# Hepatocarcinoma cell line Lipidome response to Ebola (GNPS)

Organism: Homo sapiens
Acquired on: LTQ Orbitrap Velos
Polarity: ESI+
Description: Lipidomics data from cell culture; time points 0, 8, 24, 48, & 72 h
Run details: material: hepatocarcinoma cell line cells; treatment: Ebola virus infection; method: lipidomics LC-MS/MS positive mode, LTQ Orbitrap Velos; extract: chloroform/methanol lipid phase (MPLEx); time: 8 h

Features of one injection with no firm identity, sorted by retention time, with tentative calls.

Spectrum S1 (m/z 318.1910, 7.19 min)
++++ (over 50%): 99.0440 [C5H7O2+]
+++ (15 to 50%): 157.0862 [C8H13O3+ loss of C7H15NO3], 115.0755 [C6H11O2+], 97.0647 [C6H9O+]
++ (4 to 15%): 169.0864 [C9H13O3+ loss of C6H15NO3], 145.0498 [C6H9O4+ loss of C9H19NO2], 143.0708 [C7H11O3+ loss of C8H17NO3], 141.0916 [C8H13O2+ loss of C7H15NO4], 127.0757 [C7H11O2+ loss of C8H17NO4], 123.0806 [C8H11O+ loss of C7H17NO5], 113.0598 [C6H9O2+], 111.0440 [C6H7O2+], 109.0646 [C7H9O+], 101.0598 [C5H9O2+], 95.0853 [C7H11+]
What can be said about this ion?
Ion C15H28NO6+, likely [M+NH4]+ of C15H24O6; structure open.
Structure candidates for C15H24O6 [M+NH4]+, most likely first: 0.11 CC=COC1C(C2COC(C)(C)O2)OC2OC(C)(C)OC21 | 0.89 not listed

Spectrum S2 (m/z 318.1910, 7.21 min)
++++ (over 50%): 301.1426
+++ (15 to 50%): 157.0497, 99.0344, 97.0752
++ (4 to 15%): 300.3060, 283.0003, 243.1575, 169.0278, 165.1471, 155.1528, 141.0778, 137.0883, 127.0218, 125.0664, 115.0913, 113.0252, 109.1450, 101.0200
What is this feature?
The ion is C15H28NO6+. A better scan would help confirm this. Much of the strong signal is not assigned to this ion.

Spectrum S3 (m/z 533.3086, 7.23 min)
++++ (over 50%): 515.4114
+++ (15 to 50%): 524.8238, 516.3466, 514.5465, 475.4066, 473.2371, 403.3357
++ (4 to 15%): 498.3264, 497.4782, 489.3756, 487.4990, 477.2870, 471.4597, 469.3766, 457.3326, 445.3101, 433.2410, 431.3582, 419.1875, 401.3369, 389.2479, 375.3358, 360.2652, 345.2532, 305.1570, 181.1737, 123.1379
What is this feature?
Best ion formula, uncertain: C28H46NaO8+. A better scan would help confirm this. Much of the strong signal is not assigned to this ion.

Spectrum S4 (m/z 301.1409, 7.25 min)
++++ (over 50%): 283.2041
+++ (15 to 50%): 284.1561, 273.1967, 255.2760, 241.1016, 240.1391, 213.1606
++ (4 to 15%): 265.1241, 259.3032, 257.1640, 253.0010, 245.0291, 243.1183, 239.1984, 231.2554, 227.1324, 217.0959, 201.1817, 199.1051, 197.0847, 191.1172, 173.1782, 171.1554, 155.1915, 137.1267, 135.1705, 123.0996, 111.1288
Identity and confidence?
Best ion formula, uncertain: C16H22NaO4+. Much of the strong signal is not assigned to this ion.

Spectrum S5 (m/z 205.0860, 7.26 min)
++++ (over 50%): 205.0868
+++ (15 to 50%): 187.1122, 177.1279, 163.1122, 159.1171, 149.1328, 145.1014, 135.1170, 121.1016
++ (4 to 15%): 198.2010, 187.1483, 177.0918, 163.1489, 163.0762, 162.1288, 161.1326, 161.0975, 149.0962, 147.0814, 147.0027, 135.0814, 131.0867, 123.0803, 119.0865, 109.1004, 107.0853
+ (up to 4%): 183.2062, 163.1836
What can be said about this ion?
Best ion formula, uncertain: C12H13O3+. A better scan would help confirm this.

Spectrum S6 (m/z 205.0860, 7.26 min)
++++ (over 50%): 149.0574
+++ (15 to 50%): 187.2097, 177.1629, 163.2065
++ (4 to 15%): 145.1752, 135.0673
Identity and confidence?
Best ion formula, uncertain: C12H13O3+. A better scan would help confirm this. Much of the strong signal is not assigned to this ion.

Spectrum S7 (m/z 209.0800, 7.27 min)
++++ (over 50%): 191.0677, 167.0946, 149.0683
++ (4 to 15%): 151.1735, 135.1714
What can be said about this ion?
Best ion formula, uncertain: C11H13O4+. A better scan would help confirm this. Much of the strong signal is not assigned to this ion.

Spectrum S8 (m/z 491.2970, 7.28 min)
++++ (over 50%): 473.3636, 131.0706 [C6H11O3+], 123.0803 [C8H11O+], 113.0599 [C6H9O2+], 101.0596 [C5H9O2+], 99.0440 [C5H7O2+], 97.0648 [C6H9O+]
+++ (15 to 50%): 474.3603, 470.1424, 429.3632, 424.0360, 423.8379, 403.3551, 381.1616, 370.8152, 185.9912, 123.1181, 115.0755 [C6H11O2+], 111.0807 [C7H11O+], 109.0654 [C7H9O+], 95.0853 [C7H11+]
++ (4 to 15%): 424.7527, 265.2391, 254.0439, 186.8540, 137.0953 [C9H13O+], 131.9826
Best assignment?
Best ion formula, uncertain: C23H43N2O9+.
Structure candidates for C23H39NO9 [M+NH4]+, most likely first: 0.14 C=C1CC(OC)(C(O)C(=O)NC2OCOC3C2OC(CCO)C(C)(C)C3OC)OC(C)C1C | 0.86 not listed

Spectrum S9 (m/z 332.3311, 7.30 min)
++++ (over 50%): 332.3321 [C23H42N+ precursor], 119.0858 [C9H11+]
+++ (15 to 50%): 212.2379 [C14H30N+ loss of C9H12]
+ (up to 4%): 214.2536 [C14H32N+ loss of C9H10]
What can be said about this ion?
[M]+ of C23H42N; probably dodecyl-[(4-ethylphenyl)methyl]-dimethylazanium, CCCCCCCCCCCC[N+](C)(C)Cc1ccc(CC)cc1 or a near isomer.
Structure candidates for C23H42N [M]+, most likely first: 0.72 dodecyl-[(4-ethylphenyl)methyl]-dimethylazanium, CCCCCCCCCCCC[N+](C)(C)Cc1ccc(CC)cc1 | 0.28 not listed

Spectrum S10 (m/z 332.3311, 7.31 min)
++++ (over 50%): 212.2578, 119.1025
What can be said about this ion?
The ion is C23H42N+. A better scan would help confirm this. Much of the strong signal is not assigned to this ion.

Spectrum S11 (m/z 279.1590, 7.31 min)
++++ (over 50%): 149.0236 [C8H5O3+ loss of C8H18O]
+++ (15 to 50%): 279.1574 [C16H23O4+ precursor]
++ (4 to 15%): 261.2213, 191.1041, 139.1120 [C9H15O+ loss of C7H8O3], 137.0963 [C9H13O+ loss of C7H10O3], 123.0806 [C8H11O+ loss of C8H12O3], 109.1016 [C8H13+ loss of C8H10O4]
What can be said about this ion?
Ion C16H23O4+, likely [M+H]+ of C16H22O4; structure open.
Structure candidates for C16H22O4 [M+H]+, most likely first: 0.20 Dibutyl phthalate, CCCCOC(=O)c1ccccc1C(=O)OCCCC | 0.05 Octyl hydrogen phthalate, CCCCCCCCOC(=O)c1ccccc1C(=O)O | 0.04 Diisobutyl phthalate, CC(C)COC(=O)c1ccccc1C(=O)OCC(C)C | 0.71 not listed

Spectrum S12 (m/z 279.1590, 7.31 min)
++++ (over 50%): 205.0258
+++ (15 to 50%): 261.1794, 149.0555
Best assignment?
The ion is C16H23O4+. A better scan would help confirm this. Much of the strong signal is not assigned to this ion.

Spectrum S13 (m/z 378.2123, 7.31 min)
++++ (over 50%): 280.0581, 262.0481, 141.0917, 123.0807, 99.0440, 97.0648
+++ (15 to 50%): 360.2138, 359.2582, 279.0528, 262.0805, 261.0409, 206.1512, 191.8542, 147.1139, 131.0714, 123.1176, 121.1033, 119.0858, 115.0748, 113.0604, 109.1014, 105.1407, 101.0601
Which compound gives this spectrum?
Low-mass fragments fit 141.0917 C8H13O2+, 123.1176 C9H15+, 123.0807 C8H11O+, 119.0858 C9H11+, 113.0604 C6H9O2+, 109.1014 C8H13+, 101.0601 C5H9O2+, 99.0440 C5H7O2+, 97.0648 C6H9O+. Ranked ion formulas (unconfirmed): C17H32NO8+, score 0.38.

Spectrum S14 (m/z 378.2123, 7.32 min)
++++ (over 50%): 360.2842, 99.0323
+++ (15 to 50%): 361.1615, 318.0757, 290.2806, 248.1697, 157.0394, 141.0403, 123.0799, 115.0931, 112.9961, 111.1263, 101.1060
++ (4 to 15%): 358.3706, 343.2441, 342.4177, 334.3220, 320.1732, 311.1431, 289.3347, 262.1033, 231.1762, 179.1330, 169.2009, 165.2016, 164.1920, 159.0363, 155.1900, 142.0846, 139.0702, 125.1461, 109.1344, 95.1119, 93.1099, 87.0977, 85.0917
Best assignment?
No confident match or formula.

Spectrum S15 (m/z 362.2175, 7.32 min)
++++ (over 50%): 113.0597 [C6H9O2+], 99.0440 [C5H7O2+], 97.0647 [C6H9O+]
+++ (15 to 50%): 157.0852 [C8H13O3+], 141.0913 [C8H13O2+], 137.0966 [C9H13O+], 123.0808 [C8H11O+], 121.1014 [C9H13+], 115.0751 [C6H11O2+], 111.0804 [C7H11O+], 109.1007 [C8H13+], 101.0596 [C5H9O2+], 95.0856 [C7H11+]
++ (4 to 15%): 344.2516, 344.2292, 329.6569, 224.2161, 206.1673, 151.1469, 151.1110 [C10H15O+], 149.1317 [C11H17+], 123.1161 [C9H15+], 119.0859 [C9H11+], 118.8734, 111.0496
What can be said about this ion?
Best ion formula, uncertain: C17H32NO7+.

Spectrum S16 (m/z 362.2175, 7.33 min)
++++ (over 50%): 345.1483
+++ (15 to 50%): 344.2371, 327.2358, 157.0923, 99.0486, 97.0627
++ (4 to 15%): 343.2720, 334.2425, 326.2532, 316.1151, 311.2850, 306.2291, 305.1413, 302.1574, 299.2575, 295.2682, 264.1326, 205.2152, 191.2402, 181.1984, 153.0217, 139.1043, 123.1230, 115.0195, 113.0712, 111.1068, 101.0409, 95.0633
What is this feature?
The ion is C17H32NO7+. A better scan would help confirm this. Much of the strong signal is not assigned to this ion.
